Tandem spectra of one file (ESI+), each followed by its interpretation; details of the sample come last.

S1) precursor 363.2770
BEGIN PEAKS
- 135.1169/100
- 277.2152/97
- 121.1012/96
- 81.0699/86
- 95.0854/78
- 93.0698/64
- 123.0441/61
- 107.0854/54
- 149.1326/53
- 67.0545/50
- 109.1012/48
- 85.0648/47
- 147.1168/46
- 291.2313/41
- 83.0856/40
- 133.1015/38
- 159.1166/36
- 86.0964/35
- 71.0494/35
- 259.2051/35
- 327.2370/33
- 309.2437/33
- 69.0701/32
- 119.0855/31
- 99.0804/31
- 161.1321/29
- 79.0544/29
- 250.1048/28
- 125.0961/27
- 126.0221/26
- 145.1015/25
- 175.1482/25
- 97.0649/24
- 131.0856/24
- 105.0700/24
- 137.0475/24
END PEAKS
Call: Precursor loses 3 H2O to 309.2437. Fragments with one fitting formula: 159.1166 C12H15+, 149.1326 C11H17+, 147.1168 C11H15+, 145.1015 C11H13+, 135.1169 C10H15+, 133.1015 C10H13+, 131.0856 C10H11+, 119.0855 C9H11+, 109.1012 C8H13+, 107.0854 C8H11+, 105.0700 C8H9+, 95.0854 C7H11+, 93.0698 C7H9+, 86.0964 C5H12N+, 83.0856 C6H11+, 81.0699 C6H9+, 79.0544 C6H7+, 69.0701 C5H9+, 67.0545 C5H7+. Retention 211 s.

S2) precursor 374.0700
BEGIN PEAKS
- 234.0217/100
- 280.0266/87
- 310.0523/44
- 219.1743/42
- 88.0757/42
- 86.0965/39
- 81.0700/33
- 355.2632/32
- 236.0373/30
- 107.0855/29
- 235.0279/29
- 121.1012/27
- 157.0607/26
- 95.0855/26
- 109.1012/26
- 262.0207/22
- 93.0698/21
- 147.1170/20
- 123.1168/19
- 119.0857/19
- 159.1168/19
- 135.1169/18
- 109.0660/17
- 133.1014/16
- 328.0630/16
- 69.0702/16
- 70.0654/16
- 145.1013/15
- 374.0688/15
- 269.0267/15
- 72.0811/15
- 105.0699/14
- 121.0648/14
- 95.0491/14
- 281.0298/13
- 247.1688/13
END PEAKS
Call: Tentative composition C18H16NO6S+. Retention 212 s.

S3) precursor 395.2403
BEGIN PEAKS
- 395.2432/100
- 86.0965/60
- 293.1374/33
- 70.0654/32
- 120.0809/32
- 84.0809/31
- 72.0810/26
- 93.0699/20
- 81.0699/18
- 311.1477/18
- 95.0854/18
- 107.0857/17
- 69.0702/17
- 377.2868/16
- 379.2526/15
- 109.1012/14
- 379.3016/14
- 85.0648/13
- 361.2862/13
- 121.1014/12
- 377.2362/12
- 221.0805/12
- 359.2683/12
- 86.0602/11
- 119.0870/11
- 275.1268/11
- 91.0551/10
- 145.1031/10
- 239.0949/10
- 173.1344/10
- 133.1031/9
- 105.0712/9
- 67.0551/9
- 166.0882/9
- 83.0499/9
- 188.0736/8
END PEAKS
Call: Fragments with one fitting formula: 120.0809 C8H10N+, 109.1012 C8H13+, 107.0857 C8H11+, 95.0854 C7H11+, 93.0699 C7H9+, 91.0551 C7H7+, 86.0965 C5H12N+, 86.0602 C4H8NO+, 84.0809 C5H10N+, 81.0699 C6H9+, 72.0810 C4H10N+, 70.0654 C4H8N+, 69.0702 C5H9+, 67.0551 C5H7+. Retention 213 s.

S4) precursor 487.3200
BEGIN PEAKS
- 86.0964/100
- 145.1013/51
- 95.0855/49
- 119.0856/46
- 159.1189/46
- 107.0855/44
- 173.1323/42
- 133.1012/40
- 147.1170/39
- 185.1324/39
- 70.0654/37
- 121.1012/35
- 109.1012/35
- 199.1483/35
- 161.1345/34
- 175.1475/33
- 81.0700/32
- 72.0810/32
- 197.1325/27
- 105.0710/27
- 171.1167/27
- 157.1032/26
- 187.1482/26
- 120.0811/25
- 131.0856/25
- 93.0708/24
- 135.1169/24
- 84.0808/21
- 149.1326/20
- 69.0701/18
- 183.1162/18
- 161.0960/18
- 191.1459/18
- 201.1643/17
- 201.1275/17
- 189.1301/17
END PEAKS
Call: Fragments with one fitting formula: 171.1167 C13H15+, 149.1326 C11H17+, 147.1170 C11H15+, 145.1013 C11H13+, 135.1169 C10H15+, 133.1012 C10H13+, 131.0856 C10H11+, 120.0811 C8H10N+, 119.0856 C9H11+, 109.1012 C8H13+, 107.0855 C8H11+, 105.0710 C8H9+, 95.0855 C7H11+, 93.0708 C7H9+, 86.0964 C5H12N+, 84.0808 C5H10N+, 81.0700 C6H9+, 72.0810 C4H10N+, 70.0654 C4H8N+, 69.0701 C5H9+. Tentative formulas, best first: C25H47N2O5S+, score 0.23. Retention 214 s.

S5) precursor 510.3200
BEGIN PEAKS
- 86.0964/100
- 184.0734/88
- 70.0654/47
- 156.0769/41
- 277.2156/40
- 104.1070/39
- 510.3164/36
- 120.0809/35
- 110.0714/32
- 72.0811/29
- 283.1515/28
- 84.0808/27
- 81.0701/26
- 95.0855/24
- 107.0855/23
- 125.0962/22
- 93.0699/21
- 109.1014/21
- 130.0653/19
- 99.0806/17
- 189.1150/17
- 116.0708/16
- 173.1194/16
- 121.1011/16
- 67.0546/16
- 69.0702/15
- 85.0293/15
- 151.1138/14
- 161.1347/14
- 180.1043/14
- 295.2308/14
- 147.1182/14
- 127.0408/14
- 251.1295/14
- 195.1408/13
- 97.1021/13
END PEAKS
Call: Fragments with one fitting formula: 130.0653 C9H8N+, 120.0809 C8H10N+, 116.0708 C5H10NO2+, 109.1014 C8H13+, 107.0855 C8H11+, 104.1070 C5H14NO+, 97.1021 C7H13+, 95.0855 C7H11+, 93.0699 C7H9+, 86.0964 C5H12N+, 85.0293 C4H5O2+, 84.0808 C5H10N+, 81.0701 C6H9+, 72.0811 C4H10N+, 70.0654 C4H8N+, 69.0702 C5H9+, 67.0546 C5H7+. Tentative formulas, best first: C31H44NO5+, score 0.24. Retention 215 s.

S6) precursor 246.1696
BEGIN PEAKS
- 229.1432/100 = C12H21O4+ loss of NH3
- 147.1169/34 = C11H15+ loss of CH9NO4
- 165.1273/18 = C11H17O+ loss of CH7NO3
- 230.1466/18
- 86.0965/15
- 81.0700/9 = C6H9+
- 123.1169/7 = C9H15+
- 175.1118/7 = C12H15O+ loss of H9NO3
- 148.1204/5
- 105.0700/5 = C8H9+
- 121.1012/5
- 124.0870/5
- 119.0856/4 = C9H11+
- 157.1013/4 = C12H13+ loss of H11NO4
- 211.1359/4
- 107.0855/4
- 69.0701/4
- 91.0541/3
- 84.0808/3
- 166.1307/3
- 95.0857/3
- 231.1497/3
- 133.1015/3
- 193.1227/3
- 93.0700/3
- 97.0647/2
- 67.0546/2
- 153.1294/2
- 79.0550/2
- 72.0816/2
- 109.1024/2
- 176.1175/2
- 87.1006/2
- 109.0661/1
- 131.0872/1
- 99.0816/1
END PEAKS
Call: A weak lead: FA 12:2;O2, C12H20O4, [M+NH4]+. (p = 0.70). Retention 216 s.

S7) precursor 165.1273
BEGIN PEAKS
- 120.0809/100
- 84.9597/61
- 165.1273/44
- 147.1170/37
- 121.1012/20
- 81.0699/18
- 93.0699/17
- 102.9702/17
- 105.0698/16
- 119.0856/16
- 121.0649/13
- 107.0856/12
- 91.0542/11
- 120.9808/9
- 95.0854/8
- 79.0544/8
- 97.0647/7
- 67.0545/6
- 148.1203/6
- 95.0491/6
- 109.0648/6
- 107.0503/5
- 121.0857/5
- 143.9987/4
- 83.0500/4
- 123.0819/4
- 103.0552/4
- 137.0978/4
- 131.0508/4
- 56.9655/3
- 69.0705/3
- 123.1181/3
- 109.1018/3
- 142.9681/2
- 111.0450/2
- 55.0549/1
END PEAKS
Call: Precursor loses H2O to 147.1170, C2H6O to 119.0856. Fragments with one fitting formula: 147.1170 C11H15+, 120.0809 C8H10N+, 119.0856 C9H11+, 107.0856 C8H11+, 107.0503 C7H7O+, 105.0698 C8H9+, 95.0854 C7H11+, 93.0699 C7H9+, 91.0542 C7H7+, 81.0699 C6H9+, 79.0544 C6H7+, 67.0545 C5H7+. Retention 216 s.

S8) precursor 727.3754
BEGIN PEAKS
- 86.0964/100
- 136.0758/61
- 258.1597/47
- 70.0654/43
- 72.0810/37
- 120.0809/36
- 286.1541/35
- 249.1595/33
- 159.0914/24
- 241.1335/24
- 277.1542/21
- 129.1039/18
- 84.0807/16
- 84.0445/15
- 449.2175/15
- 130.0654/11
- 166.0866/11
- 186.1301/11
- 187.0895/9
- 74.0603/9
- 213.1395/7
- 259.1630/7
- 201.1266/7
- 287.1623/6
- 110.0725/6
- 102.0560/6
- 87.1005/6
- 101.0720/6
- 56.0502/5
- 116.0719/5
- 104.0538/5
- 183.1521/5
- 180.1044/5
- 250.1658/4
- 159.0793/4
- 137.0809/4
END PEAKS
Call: Fragments with one fitting formula: 159.0914 C10H11N2+, 130.0654 C9H8N+, 120.0809 C8H10N+, 116.0719 C5H10NO2+, 102.0560 C4H8NO2+, 101.0720 C4H9N2O+, 86.0964 C5H12N+, 84.0807 C5H10N+, 84.0445 C4H6NO+, 74.0603 C3H8NO+, 72.0810 C4H10N+, 70.0654 C4H8N+, 56.0502 C3H6N+. Retention 217 s.

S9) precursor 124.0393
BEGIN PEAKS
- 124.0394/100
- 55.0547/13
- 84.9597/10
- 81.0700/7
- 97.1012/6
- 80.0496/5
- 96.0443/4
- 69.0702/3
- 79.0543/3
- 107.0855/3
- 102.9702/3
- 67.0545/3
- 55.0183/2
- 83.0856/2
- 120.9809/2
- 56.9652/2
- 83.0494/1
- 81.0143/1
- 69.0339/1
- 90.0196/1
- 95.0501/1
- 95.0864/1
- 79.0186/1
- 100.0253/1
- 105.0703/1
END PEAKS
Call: Tentative composition C6H6NO2+. Retention 218 s.

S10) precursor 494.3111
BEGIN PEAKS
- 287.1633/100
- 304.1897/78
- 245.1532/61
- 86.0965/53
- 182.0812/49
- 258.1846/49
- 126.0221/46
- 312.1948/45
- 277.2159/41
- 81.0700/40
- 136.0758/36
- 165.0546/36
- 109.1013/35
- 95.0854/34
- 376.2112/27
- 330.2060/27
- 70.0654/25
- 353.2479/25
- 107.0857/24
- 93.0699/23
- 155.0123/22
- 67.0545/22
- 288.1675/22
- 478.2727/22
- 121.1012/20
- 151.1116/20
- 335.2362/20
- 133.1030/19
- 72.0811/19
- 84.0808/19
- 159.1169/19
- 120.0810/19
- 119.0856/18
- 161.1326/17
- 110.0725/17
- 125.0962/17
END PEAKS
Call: Tentative formulas, best first: C27H44NO7+, score 0.50. If C27H44NO7+: fragment formulas: 376.2112 C21H30NO5+, 353.2479 C24H33O2+, 335.2362 C24H31O+, 330.2060 C20H28NO3+, 304.1897 C18H26NO3+, 287.1633 C18H23O3+, 277.2159 C18H29O2+, 258.1846 C17H24NO+, 245.1532 C16H21O2+, 182.0812 C9H12NO3+, 165.0546 C9H9O3+, 161.1326 C12H17+, 159.1169 C12H15+, 151.1116 C10H15O+, 136.0758 C8H10NO+, 125.0962 C8H13O+, 120.0810 C8H10N+, 119.0856 C9H11+, 109.1013 C8H13+, 107.0857 C8H11+, 95.0854 C7H11+, 93.0699 C7H9+, 86.0965 C5H12N+, 84.0808 C5H10N+, 81.0700 C6H9+, 72.0811 C4H10N+, 70.0654 C4H8N+, 67.0545 C5H7+. Retention 218 s.

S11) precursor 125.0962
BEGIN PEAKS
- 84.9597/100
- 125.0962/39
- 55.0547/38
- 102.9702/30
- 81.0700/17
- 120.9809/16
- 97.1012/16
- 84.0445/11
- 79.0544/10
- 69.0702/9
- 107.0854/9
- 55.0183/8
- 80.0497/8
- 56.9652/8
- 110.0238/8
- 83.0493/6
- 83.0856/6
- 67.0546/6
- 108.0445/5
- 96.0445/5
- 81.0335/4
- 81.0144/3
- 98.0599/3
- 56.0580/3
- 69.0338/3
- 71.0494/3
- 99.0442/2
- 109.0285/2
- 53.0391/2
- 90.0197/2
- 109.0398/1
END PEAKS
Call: Tentative composition C8H13O+. May be an in-source fragment. Retention 220 s.

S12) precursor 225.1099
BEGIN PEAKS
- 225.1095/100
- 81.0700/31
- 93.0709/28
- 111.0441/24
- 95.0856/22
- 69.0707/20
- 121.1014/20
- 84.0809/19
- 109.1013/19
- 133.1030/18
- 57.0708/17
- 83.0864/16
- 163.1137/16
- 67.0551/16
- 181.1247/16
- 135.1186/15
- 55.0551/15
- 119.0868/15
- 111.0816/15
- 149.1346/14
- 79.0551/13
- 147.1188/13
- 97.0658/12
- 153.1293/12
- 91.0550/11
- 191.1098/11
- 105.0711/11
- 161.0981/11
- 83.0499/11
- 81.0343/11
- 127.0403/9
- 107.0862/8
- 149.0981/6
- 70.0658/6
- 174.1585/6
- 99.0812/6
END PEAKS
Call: Fragments with one fitting formula: 111.0816 C7H11O+, 109.1013 C8H13+, 99.0812 C6H11O+, 97.0658 C6H9O+, 95.0856 C7H11+, 84.0809 C5H10N+, 83.0864 C6H11+, 83.0499 C5H7O+, 81.0700 C6H9+, 70.0658 C4H8N+, 69.0707 C5H9+, 67.0551 C5H7+, 57.0708 C4H9+, 55.0551 C4H7+. Retention 220 s.

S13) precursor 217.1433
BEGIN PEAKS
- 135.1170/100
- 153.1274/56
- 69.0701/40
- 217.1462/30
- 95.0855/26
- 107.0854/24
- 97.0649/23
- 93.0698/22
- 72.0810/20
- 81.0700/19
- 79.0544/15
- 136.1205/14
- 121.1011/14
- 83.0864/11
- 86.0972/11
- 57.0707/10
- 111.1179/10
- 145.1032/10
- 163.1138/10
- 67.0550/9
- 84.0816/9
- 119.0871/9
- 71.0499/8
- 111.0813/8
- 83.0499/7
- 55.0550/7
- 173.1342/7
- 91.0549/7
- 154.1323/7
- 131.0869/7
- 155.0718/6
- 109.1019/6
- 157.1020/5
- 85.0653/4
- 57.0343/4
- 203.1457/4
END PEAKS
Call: Precursor loses CH2O2 + H2O to 153.1274. Fragments with one fitting formula: 111.1179 C8H15+, 111.0813 C7H11O+, 109.1019 C8H13+, 95.0855 C7H11+, 86.0972 C5H12N+, 84.0816 C5H10N+, 83.0864 C6H11+, 83.0499 C5H7O+, 81.0700 C6H9+, 72.0810 C4H10N+, 71.0499 C4H7O+, 69.0701 C5H9+, 67.0550 C5H7+, 57.0707 C4H9+, 55.0550 C4H7+. Tentative formulas, best first: C12H17N4+, score 0.10. Retention 220 s.

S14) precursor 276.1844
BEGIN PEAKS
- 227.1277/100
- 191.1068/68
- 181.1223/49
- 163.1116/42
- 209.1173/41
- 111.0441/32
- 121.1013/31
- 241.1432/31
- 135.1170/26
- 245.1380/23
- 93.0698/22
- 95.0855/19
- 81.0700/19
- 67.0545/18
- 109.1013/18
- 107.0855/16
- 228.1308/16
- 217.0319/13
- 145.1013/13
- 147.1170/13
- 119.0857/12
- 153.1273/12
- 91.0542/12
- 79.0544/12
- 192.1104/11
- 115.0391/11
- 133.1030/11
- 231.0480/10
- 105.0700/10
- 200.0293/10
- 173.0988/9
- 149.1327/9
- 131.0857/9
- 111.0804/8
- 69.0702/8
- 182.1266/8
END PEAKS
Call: Fragments with one fitting formula: 109.1013 C8H13+, 95.0855 C7H11+, 81.0700 C6H9+, 69.0702 C5H9+, 67.0545 C5H7+. Retention 222 s.

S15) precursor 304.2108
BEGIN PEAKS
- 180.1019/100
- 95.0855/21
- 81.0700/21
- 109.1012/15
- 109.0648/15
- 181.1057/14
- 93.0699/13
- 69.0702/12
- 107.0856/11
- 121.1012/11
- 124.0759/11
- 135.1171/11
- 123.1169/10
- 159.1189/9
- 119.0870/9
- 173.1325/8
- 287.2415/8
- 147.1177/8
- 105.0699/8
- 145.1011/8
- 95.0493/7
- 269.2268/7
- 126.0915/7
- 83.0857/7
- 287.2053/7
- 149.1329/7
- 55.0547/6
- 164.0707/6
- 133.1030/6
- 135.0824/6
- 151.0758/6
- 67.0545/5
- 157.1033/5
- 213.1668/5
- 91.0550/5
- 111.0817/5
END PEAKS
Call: Fragments with one fitting formula: 173.1325 C13H17+, 149.1329 C11H17+, 147.1177 C11H15+, 145.1011 C11H13+, 135.1171 C10H15+, 123.1169 C9H15+, 109.1012 C8H13+, 107.0856 C8H11+, 105.0699 C8H9+, 95.0855 C7H11+, 93.0699 C7H9+, 83.0857 C6H11+, 81.0700 C6H9+, 69.0702 C5H9+, 67.0545 C5H7+, 55.0547 C4H7+. Tentative formulas, best first: C15H30NO5+, score 0.16. Retention 223 s.

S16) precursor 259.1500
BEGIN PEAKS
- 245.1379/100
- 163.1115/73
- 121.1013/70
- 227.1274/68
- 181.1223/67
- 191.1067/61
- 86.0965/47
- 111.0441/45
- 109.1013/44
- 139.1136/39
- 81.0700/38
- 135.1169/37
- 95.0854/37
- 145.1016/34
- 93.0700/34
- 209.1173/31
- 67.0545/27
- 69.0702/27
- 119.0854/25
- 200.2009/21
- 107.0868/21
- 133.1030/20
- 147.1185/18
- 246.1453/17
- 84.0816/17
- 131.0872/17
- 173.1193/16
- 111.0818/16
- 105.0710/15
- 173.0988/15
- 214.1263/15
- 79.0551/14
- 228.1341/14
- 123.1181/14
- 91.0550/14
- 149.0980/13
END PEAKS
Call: Fragments with one fitting formula: 145.1016 C11H13+, 135.1169 C10H15+, 123.1181 C9H15+, 119.0854 C9H11+, 111.0818 C7H11O+, 109.1013 C8H13+, 107.0868 C8H11+, 95.0854 C7H11+, 93.0700 C7H9+, 84.0816 C5H10N+, 81.0700 C6H9+, 79.0551 C6H7+, 69.0702 C5H9+, 67.0545 C5H7+. Retention 223 s.

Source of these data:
Species: Mus musculus
MS platform: Q Exactive
Preparation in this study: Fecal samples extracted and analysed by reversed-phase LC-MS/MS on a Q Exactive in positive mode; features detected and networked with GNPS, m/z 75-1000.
Treatment: air (control)
Medium: high-fat diet
Time: age 10 weeks
Genotype: Ldlr knockout
Method: RPLC positive mode Q Exactive
Material: feces
Health: healthy
Study: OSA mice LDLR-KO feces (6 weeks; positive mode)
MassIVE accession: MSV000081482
